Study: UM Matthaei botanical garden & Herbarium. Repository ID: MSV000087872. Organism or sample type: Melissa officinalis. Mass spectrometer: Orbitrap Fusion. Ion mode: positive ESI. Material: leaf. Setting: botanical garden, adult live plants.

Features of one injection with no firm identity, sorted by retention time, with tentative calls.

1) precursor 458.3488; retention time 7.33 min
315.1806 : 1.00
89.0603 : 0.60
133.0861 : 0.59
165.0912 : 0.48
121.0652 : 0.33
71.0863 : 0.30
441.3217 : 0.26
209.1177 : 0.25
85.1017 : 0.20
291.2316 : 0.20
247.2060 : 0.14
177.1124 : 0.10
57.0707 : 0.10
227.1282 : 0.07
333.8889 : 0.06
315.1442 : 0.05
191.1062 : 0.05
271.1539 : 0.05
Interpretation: [M+NH4]+ of C25H44O6; a weak lead is CCCCCCCCCc1ccc(OCCOCCOCCOCCOCCO)cc1 or something close to it. Likely class: Benzene and substituted derivatives. (p = 0.51).
Possible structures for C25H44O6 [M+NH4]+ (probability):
CCCCCCC(C)(C)c1ccc(OCCOCCOCCOCCOCCO)cc1 (28%)
CCCCCCCCCc1ccc(OCCOCCOCCOCCOCCO)cc1 (14%)
other (58%)
Peaks:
57.0707 C4H9+
71.0863 C5H11+
85.1017 C6H13+
121.0652 C8H9O+
165.0912 C10H13O2+
191.1062 C12H15O2+
209.1177 C12H17O3+
227.1282 C12H19O4+
247.2060 C17H27O+
271.1539 C14H23O5+
315.1806 C16H27O6+
441.3217 C25H45O6+

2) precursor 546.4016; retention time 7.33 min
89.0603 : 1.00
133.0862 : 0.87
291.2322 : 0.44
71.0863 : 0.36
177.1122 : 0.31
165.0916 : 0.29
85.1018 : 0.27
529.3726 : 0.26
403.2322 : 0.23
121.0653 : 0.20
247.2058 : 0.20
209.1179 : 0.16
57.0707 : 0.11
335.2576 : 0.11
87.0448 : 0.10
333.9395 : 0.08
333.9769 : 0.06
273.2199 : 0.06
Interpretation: [M+NH4]+ of C29H52O8; a weak lead is CCCCCCCCCc1ccc(OCCOCCOCCOCCOCCOCCOCCO)cc1 or something close to it. Likely class: Benzene and substituted derivatives. (p = 0.52).
Possible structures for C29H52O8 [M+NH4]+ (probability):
CCCCCCCCCc1ccc(OCCOCCOCCOCCOCCOCCOCCO)cc1 (22%)
CCCCCCC(C)(C)c1ccc(OCCOCCOCCOCCOCCOCCOCCO)cc1 (18%)
other (60%)
Peaks:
57.0707 C4H9+
71.0863 C5H11+
85.1018 C6H13+
87.0448 C4H7O2+
121.0653 C8H9O+
165.0916 C10H13O2+
209.1179 C12H17O3+
247.2058 C17H27O+
291.2322 C19H31O2+
403.2322 C20H35O8+
529.3726 C29H53O8+

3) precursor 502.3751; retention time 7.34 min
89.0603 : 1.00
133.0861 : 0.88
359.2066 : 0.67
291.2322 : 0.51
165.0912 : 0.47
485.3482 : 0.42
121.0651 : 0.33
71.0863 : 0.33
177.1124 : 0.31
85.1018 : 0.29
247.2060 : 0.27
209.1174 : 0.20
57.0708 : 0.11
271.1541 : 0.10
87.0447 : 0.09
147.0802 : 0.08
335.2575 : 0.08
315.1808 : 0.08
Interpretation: [M+NH4]+ of C27H48O7; a weak lead is CCCCCCCCCc1ccc(OCCOCCOCCOCCOCCOCCO)cc1 or something close to it. Likely class: Benzene and substituted derivatives. (p = 0.51).
Possible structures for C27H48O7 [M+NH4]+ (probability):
CCCCCCC(C)(C)c1ccc(OCCOCCOCCOCCOCCOCCO)cc1 (21%)
CCCCCCCCCc1ccc(OCCOCCOCCOCCOCCOCCO)cc1 (14%)
other (65%)
Peaks:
57.0708 C4H9+
71.0863 C5H11+
85.1018 C6H13+
87.0447 C4H7O2+
121.0651 C8H9O+
147.0802 C10H11O+
165.0912 C10H13O2+
209.1174 C12H17O3+
247.2060 C17H27O+
271.1541 C14H23O5+
315.1808 C16H27O6+
359.2066 C18H31O7+
485.3482 C27H49O7+

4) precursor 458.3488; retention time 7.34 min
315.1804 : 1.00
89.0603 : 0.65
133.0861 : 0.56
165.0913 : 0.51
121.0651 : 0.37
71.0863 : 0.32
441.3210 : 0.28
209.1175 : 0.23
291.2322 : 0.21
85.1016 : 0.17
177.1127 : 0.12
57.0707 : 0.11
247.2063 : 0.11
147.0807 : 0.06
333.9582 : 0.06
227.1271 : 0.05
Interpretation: [M+NH4]+ of C25H44O6; a weak lead is CCCCCCCCCc1ccc(OCCOCCOCCOCCOCCO)cc1 or something close to it. Likely class: Benzene and substituted derivatives. (p = 0.51).
Possible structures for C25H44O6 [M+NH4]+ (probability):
CCCCCCC(C)(C)c1ccc(OCCOCCOCCOCCOCCO)cc1 (28%)
CCCCCCCCCc1ccc(OCCOCCOCCOCCOCCO)cc1 (14%)
other (58%)
Peaks:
57.0707 C4H9+
71.0863 C5H11+
85.1016 C6H13+
121.0651 C8H9O+
147.0807 C10H11O+
165.0913 C10H13O2+
209.1175 C12H17O3+
227.1271 C12H19O4+
247.2063 C17H27O+
315.1804 C16H27O6+
441.3210 C25H45O6+

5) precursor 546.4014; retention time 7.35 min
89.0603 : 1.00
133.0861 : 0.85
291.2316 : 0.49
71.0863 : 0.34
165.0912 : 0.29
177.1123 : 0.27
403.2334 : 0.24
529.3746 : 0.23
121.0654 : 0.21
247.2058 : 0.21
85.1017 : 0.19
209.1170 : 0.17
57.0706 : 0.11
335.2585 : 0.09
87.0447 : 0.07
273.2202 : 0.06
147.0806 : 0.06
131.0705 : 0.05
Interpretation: [M+NH4]+ of C29H52O8; a weak lead is CCCCCCCCCc1ccc(OCCOCCOCCOCCOCCOCCOCCO)cc1 or something close to it. Likely class: Benzene and substituted derivatives. (p = 0.52).
Possible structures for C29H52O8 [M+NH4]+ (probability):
CCCCCCCCCc1ccc(OCCOCCOCCOCCOCCOCCOCCO)cc1 (22%)
CCCCCCC(C)(C)c1ccc(OCCOCCOCCOCCOCCOCCOCCO)cc1 (18%)
other (60%)
Peaks:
57.0706 C4H9+
71.0863 C5H11+
85.1017 C6H13+
87.0447 C4H7O2+
121.0654 C8H9O+
131.0705 C6H11O3+
147.0806 C10H11O+
165.0912 C10H13O2+
209.1170 C12H17O3+
247.2058 C17H27O+
273.2202 C19H29O+
291.2316 C19H31O2+
403.2334 C20H35O8+
529.3746 C29H53O8+

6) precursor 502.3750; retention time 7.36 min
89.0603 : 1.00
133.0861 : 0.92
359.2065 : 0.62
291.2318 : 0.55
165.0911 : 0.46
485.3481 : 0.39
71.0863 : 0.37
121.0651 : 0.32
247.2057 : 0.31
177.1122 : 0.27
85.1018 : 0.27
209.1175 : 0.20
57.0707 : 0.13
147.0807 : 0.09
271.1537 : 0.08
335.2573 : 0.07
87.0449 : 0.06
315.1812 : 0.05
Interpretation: [M+NH4]+ of C27H48O7; a weak lead is CCCCCCCCCc1ccc(OCCOCCOCCOCCOCCOCCO)cc1 or something close to it. Likely class: Benzene and substituted derivatives. (p = 0.51).
Possible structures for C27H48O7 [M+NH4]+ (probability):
CCCCCCC(C)(C)c1ccc(OCCOCCOCCOCCOCCOCCO)cc1 (21%)
CCCCCCCCCc1ccc(OCCOCCOCCOCCOCCOCCO)cc1 (14%)
other (65%)
Peaks:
57.0707 C4H9+
71.0863 C5H11+
85.1018 C6H13+
87.0449 C4H7O2+
121.0651 C8H9O+
147.0807 C10H11O+
165.0911 C10H13O2+
209.1175 C12H17O3+
247.2057 C17H27O+
271.1537 C14H23O5+
315.1812 C16H27O6+
359.2065 C18H31O7+
485.3481 C27H49O7+

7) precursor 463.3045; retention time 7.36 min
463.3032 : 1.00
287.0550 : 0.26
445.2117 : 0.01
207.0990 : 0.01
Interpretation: The ion is C25H44NaO6+. Another ion of the same compound would help confirm this.

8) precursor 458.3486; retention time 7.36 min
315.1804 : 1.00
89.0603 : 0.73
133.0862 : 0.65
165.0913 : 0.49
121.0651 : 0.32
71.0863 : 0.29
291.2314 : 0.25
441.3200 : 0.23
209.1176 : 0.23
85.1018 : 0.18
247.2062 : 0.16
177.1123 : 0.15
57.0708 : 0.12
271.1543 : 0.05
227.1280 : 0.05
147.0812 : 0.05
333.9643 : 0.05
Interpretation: [M+NH4]+ of C25H44O6; a weak lead is CCCCCCCCCc1ccc(OCCOCCOCCOCCOCCO)cc1 or something close to it. Likely class: Benzene and substituted derivatives. (p = 0.51).
Possible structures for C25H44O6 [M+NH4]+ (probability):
CCCCCCC(C)(C)c1ccc(OCCOCCOCCOCCOCCO)cc1 (28%)
CCCCCCCCCc1ccc(OCCOCCOCCOCCOCCO)cc1 (14%)
other (58%)
Peaks:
57.0708 C4H9+
71.0863 C5H11+
85.1018 C6H13+
121.0651 C8H9O+
147.0812 C10H11O+
165.0913 C10H13O2+
209.1176 C12H17O3+
227.1280 C12H19O4+
247.2062 C17H27O+
271.1543 C14H23O5+
315.1804 C16H27O6+
441.3200 C25H45O6+

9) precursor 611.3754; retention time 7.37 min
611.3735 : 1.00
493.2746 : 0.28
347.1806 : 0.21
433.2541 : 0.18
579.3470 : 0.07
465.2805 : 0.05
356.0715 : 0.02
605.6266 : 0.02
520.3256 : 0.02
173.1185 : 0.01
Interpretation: Tentative formulas, best first: C28H55N2O12+, score 0.11.

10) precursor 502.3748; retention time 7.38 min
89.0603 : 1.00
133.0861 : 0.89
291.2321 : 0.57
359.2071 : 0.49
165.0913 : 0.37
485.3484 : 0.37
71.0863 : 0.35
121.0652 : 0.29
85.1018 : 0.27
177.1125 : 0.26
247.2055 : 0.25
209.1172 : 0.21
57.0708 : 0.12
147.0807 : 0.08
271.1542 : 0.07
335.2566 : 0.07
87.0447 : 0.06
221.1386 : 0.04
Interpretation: [M+NH4]+ of C27H48O7; a weak lead is CCCCCCCCCc1ccc(OCCOCCOCCOCCOCCOCCO)cc1 or something close to it. Likely class: Benzene and substituted derivatives. (p = 0.51).
Possible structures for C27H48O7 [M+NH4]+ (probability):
CCCCCCC(C)(C)c1ccc(OCCOCCOCCOCCOCCOCCO)cc1 (21%)
CCCCCCCCCc1ccc(OCCOCCOCCOCCOCCOCCO)cc1 (14%)
other (65%)
Peaks:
57.0708 C4H9+
71.0863 C5H11+
85.1018 C6H13+
87.0447 C4H7O2+
121.0652 C8H9O+
147.0807 C10H11O+
165.0913 C10H13O2+
209.1172 C12H17O3+
247.2055 C17H27O+
271.1542 C14H23O5+
359.2071 C18H31O7+
485.3484 C27H49O7+

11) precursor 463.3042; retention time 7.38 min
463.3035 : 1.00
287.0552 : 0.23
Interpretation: The ion is C25H44NaO6+. Another ion of the same compound would help confirm this.

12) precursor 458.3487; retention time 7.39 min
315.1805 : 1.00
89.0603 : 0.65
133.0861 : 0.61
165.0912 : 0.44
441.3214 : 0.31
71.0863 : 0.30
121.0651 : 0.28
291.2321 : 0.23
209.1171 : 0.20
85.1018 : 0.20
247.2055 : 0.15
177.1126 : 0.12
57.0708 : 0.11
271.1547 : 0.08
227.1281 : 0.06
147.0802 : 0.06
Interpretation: [M+NH4]+ of C25H44O6; a weak lead is CCCCCCCCCc1ccc(OCCOCCOCCOCCOCCO)cc1 or something close to it. Likely class: Benzene and substituted derivatives. (p = 0.51).
Possible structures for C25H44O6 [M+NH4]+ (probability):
CCCCCCC(C)(C)c1ccc(OCCOCCOCCOCCOCCO)cc1 (28%)
CCCCCCCCCc1ccc(OCCOCCOCCOCCOCCO)cc1 (14%)
other (58%)
Peaks:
57.0708 C4H9+
71.0863 C5H11+
85.1018 C6H13+
121.0651 C8H9O+
147.0802 C10H11O+
165.0912 C10H13O2+
209.1171 C12H17O3+
227.1281 C12H19O4+
247.2055 C17H27O+
271.1547 C14H23O5+
315.1805 C16H27O6+
441.3214 C25H45O6+

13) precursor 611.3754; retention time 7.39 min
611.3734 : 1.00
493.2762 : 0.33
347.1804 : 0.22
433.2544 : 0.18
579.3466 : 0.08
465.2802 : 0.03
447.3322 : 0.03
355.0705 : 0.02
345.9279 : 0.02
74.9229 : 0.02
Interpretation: Tentative formulas, best first: C28H55N2O12+, score 0.17; C40H51O5+, score 0.11.

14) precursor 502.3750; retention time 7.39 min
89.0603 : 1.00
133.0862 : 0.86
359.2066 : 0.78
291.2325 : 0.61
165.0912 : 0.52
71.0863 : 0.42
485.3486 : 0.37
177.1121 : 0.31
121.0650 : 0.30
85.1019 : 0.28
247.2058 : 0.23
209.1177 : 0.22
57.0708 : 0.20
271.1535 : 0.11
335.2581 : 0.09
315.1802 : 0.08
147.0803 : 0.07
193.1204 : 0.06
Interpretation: [M+NH4]+ of C27H48O7; a weak lead is CCCCCCCCCc1ccc(OCCOCCOCCOCCOCCOCCO)cc1 or something close to it. Likely class: Benzene and substituted derivatives. (p = 0.51).
Possible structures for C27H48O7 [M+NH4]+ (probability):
CCCCCCC(C)(C)c1ccc(OCCOCCOCCOCCOCCOCCO)cc1 (21%)
CCCCCCCCCc1ccc(OCCOCCOCCOCCOCCOCCO)cc1 (14%)
other (65%)
Peaks:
57.0708 C4H9+
71.0863 C5H11+
85.1019 C6H13+
121.0650 C8H9O+
147.0803 C10H11O+
165.0912 C10H13O2+
209.1177 C12H17O3+
247.2058 C17H27O+
271.1535 C14H23O5+
315.1802 C16H27O6+
359.2066 C18H31O7+
485.3486 C27H49O7+

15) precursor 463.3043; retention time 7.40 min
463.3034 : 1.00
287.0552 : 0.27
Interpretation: The ion is C25H44NaO6+. Another ion of the same compound would help confirm this.
